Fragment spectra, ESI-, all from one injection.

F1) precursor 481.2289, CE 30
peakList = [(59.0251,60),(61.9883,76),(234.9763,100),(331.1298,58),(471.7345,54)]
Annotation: Ion formula probably C21H37O12-. This ion alone may not settle the call. Much of the strong signal is not assigned to this ion. The spectrum may be mixed. It comes off at 29.4 min.

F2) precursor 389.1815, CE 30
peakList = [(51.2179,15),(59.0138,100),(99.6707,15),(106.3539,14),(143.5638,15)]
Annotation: The ion is C18H29O9-. This scan alone may not settle the call. Confidence 0.96. It comes off at 29.4 min.
Peak assignments: 59.0138 C2H3O2-

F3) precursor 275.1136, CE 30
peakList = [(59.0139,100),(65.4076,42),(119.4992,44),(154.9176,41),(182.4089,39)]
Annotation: The ion is C12H19O7-. This scan alone may not settle the call. The spectrum may be mixed. It comes off at 29.5 min.

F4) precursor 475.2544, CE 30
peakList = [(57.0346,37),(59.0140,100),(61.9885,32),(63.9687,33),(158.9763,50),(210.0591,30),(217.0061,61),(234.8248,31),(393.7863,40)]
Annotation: Ion formula probably C23H39O10-. Much of the strong signal is not assigned to this ion. The spectrum may be mixed. It comes off at 29.5 min.

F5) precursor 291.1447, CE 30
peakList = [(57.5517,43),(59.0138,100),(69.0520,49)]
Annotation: The ion is C13H23O7-. This ion alone may not settle the call. Confidence 0.98. It comes off at 29.5 min.
Peak assignments: 59.0138 C2H3O2-

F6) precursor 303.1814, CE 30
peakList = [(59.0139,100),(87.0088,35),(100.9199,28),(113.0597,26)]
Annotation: Ion formula probably C15H27O6-. Confidence 0.90. The spectrum may be mixed. It comes off at 29.4 min.
Peak assignments: 59.0139 C2H3O2-; 87.0088 C3H3O3-

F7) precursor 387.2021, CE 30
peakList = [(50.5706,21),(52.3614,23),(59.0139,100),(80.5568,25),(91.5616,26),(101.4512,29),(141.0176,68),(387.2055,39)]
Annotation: The ion is C19H31O8-. This scan alone may not settle the call. Much of the strong signal is not assigned to this ion. The spectrum may be mixed. It comes off at 29.5 min.

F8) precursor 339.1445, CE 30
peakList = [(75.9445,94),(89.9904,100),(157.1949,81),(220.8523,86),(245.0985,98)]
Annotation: Ion formula probably C17H23O7-. This scan alone may not settle the call. Much of the strong signal is not assigned to this ion. The spectrum may be mixed. It comes off at 29.5 min.

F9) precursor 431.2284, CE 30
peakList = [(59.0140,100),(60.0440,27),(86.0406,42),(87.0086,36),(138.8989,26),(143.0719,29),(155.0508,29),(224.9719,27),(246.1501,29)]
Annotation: The ion is C21H35O9-. This scan alone may not settle the call. Confidence 0.96. It comes off at 29.4 min.
Peak assignments: 59.0140 C2H3O2-; 87.0086 C3H3O3-; 143.0719 C7H11O3-; 155.0508 C11H7O-

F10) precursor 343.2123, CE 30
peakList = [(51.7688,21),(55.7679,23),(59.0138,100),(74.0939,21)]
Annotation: The ion is C18H31O6-. This scan alone may not settle the call. Confidence 0.96. The spectrum may be mixed. It comes off at 29.4 min.
Peak assignments: 59.0138 C2H3O2-

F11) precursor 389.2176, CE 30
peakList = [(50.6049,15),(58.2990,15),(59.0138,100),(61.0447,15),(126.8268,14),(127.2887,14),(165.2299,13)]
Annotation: Ion formula probably C19H33O8-. Confidence 0.85. The spectrum may be mixed. It comes off at 29.5 min.
Peak assignments: 59.0138 C2H3O2-

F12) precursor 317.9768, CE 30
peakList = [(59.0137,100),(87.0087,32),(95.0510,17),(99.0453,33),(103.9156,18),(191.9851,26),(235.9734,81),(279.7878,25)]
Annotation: Likely salt cluster ion: C6H11NO8PNaK-. This scan alone may not settle the call. Confidence 0.93. The spectrum may be mixed. It comes off at 29.4 min.

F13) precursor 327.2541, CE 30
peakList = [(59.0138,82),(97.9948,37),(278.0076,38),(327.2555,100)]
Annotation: Ion formula probably C19H35O4-. Confidence 0.88. The spectrum may be mixed. It comes off at 29.5 min.
Peak assignments: 59.0138 C2H3O2-; 327.2555 precursor

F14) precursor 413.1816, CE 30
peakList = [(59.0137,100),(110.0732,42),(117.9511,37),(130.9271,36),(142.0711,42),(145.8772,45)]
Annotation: Ion formula probably C20H29O9-. This scan alone may not settle the call. Much of the strong signal is not assigned to this ion. The spectrum may be mixed. It comes off at 29.5 min.

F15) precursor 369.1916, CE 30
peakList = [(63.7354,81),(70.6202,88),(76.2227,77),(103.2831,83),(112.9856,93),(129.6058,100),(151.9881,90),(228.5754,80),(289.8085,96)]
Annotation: Ion formula probably C19H29O7-. This ion alone may not settle the call. Much of the strong signal is not assigned to this ion. The spectrum may be mixed. It comes off at 29.5 min.

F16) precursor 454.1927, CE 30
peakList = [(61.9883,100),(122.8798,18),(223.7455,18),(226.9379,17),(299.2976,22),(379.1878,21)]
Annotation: Ion formula probably C18H32NO12-. This scan alone may not settle the call. Confidence 0.71. It comes off at 29.5 min.

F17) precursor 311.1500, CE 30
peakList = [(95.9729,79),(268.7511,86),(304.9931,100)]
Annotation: Ion formula probably C16H23O6-. This ion alone may not settle the call. The spectrum may be mixed. It comes off at 29.5 min.

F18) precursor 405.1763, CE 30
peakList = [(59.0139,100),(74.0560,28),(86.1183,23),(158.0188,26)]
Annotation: Ion formula probably C18H29O10-. Confidence 0.89. It comes off at 29.5 min.
Peak assignments: 59.0139 C2H3O2-

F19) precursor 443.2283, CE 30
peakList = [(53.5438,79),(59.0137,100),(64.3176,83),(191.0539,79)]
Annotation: Ion formula probably C22H35O9-. This ion alone may not settle the call. Much of the strong signal is not assigned to this ion. The spectrum may be mixed. It comes off at 29.5 min.

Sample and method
Organism: Caenorhabditis elegans
MS platform: Thermo Orbitrap ID-X Tribrid
Run details: method: negative mode lipidomics, C18; material: whole worms (day 1 adults); medium: NGM plates with OP50, 51 mM NaCl; genotype: osm-8(dr170) ptr-23(dr180) double mutant; time: day 1 adult; sample source: C.Elegans tissue
Title: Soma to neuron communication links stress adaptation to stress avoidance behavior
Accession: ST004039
